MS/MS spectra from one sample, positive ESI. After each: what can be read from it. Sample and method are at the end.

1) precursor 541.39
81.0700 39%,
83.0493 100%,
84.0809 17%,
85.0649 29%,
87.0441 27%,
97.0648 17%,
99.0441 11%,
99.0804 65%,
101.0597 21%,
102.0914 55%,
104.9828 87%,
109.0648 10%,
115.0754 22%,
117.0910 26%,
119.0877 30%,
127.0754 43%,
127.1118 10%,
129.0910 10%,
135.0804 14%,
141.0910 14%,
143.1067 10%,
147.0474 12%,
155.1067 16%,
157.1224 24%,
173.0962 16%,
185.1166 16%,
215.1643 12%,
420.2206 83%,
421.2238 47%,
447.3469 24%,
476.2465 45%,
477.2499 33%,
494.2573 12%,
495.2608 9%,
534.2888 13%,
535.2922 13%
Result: By mass alone: 157.1224 C9H17O2+, 155.1067 C9H15O2+, 143.1067 C8H15O2+, 141.0910 C8H13O2+, 135.0804 C9H11O+, 129.0910 C7H13O2+, 127.1118 C8H15O+, 127.0754 C7H11O2+, 117.0910 C6H13O2+, 115.0754 C6H11O2+, 109.0648 C7H9O+, 102.0914 C5H12NO+, 101.0597 C5H9O2+, 99.0804 C6H11O+, 99.0441 C5H7O2+, 97.0648 C6H9O+, 87.0441 C4H7O2+, 85.0649 C5H9O+, 84.0809 C5H10N+, 83.0493 C5H7O+, 81.0700 C6H9+. tR 523 s.

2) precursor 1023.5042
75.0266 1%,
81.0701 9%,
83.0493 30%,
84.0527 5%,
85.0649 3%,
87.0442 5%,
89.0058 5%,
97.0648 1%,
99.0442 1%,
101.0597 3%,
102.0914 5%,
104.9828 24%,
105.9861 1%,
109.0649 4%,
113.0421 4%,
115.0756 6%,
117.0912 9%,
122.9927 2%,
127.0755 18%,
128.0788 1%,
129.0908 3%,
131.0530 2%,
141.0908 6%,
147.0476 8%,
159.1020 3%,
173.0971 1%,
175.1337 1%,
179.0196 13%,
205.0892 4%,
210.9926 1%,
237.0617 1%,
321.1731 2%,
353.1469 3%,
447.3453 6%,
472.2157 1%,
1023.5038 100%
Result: By mass alone: 159.1020 C8H15O3+, 141.0908 C8H13O2+, 129.0908 C7H13O2+, 127.0755 C7H11O2+, 117.0912 C6H13O2+, 115.0756 C6H11O2+, 109.0649 C7H9O+, 102.0914 C5H12NO+, 101.0597 C5H9O2+, 87.0442 C4H7O2+, 85.0649 C5H9O+, 83.0493 C5H7O+, 81.0701 C6H9+. tR 529 s.

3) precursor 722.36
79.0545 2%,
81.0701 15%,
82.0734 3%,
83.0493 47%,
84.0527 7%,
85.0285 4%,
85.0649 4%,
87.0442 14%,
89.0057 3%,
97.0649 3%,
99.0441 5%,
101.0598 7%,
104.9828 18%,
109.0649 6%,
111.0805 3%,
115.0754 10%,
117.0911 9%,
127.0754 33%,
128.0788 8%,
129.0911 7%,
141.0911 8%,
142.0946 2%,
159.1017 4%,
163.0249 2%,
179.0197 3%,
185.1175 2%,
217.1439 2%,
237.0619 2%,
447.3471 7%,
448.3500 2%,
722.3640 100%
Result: By mass alone: 159.1017 C8H15O3+, 141.0911 C8H13O2+, 129.0911 C7H13O2+, 127.0754 C7H11O2+, 117.0911 C6H13O2+, 115.0754 C6H11O2+, 111.0805 C7H11O+, 109.0649 C7H9O+, 101.0598 C5H9O2+, 99.0441 C5H7O2+, 97.0649 C6H9O+, 87.0442 C4H7O2+, 85.0649 C5H9O+, 85.0285 C4H5O2+, 83.0493 C5H7O+, 81.0701 C6H9+. tR 530 s.

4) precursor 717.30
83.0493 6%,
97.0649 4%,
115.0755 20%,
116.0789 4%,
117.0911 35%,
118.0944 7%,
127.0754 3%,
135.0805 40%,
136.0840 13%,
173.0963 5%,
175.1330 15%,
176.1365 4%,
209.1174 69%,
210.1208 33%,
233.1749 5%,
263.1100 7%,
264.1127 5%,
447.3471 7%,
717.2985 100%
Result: By mass alone: 135.0805 C9H11O+, 117.0911 C6H13O2+, 115.0755 C6H11O2+, 97.0649 C6H9O+, 83.0493 C5H7O+. tR 525 s.

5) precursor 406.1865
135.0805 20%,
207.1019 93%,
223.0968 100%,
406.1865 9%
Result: By mass alone: 135.0805 C9H11O+. tR 529 s.

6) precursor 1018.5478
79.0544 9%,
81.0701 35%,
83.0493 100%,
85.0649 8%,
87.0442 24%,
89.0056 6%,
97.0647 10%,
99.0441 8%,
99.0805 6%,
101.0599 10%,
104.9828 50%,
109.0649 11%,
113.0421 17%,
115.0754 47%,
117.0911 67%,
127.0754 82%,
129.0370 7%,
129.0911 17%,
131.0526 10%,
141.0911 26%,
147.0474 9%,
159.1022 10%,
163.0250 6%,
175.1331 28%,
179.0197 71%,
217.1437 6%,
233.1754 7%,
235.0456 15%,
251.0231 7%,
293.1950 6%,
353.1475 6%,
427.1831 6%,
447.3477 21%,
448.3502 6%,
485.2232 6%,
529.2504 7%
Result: By mass alone: 159.1022 C8H15O3+, 141.0911 C8H13O2+, 129.0911 C7H13O2+, 127.0754 C7H11O2+, 117.0911 C6H13O2+, 115.0754 C6H11O2+, 109.0649 C7H9O+, 101.0599 C5H9O2+, 99.0805 C6H11O+, 99.0441 C5H7O2+, 97.0647 C6H9O+, 87.0442 C4H7O2+, 85.0649 C5H9O+, 83.0493 C5H7O+, 81.0701 C6H9+, 79.0544 C6H7+. tR 525 s.

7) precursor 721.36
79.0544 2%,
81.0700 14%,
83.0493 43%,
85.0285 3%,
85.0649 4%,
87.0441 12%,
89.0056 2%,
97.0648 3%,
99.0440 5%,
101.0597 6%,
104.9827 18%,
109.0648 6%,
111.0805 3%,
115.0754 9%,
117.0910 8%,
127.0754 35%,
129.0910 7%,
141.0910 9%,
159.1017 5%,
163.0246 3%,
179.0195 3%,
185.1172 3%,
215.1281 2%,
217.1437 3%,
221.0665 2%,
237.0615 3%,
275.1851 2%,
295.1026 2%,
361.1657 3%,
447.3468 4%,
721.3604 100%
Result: By mass alone: 159.1017 C8H15O3+, 141.0910 C8H13O2+, 129.0910 C7H13O2+, 127.0754 C7H11O2+, 117.0910 C6H13O2+, 115.0754 C6H11O2+, 111.0805 C7H11O+, 109.0648 C7H9O+, 101.0597 C5H9O2+, 99.0440 C5H7O2+, 97.0648 C6H9O+, 87.0441 C4H7O2+, 85.0649 C5H9O+, 85.0285 C4H5O2+, 83.0493 C5H7O+, 81.0700 C6H9+, 79.0544 C6H7+. tR 526 s.

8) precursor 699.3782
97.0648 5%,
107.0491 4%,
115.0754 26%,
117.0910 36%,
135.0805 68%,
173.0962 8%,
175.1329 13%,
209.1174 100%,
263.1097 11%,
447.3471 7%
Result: By mass alone: 135.0805 C9H11O+, 117.0910 C6H13O2+, 115.0754 C6H11O2+, 97.0648 C6H9O+. tR 526 s.

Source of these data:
Source given for the study: environmental samples
Acquired on: Q Exactive
Preparation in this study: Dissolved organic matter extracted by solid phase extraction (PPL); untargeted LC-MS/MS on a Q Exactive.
Setting: coral reef incubation experiment
Material: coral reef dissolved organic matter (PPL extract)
Extract: solid phase extraction PPL
Project: Coral reef DOM - REACTOME Hawaii 2017
MassIVE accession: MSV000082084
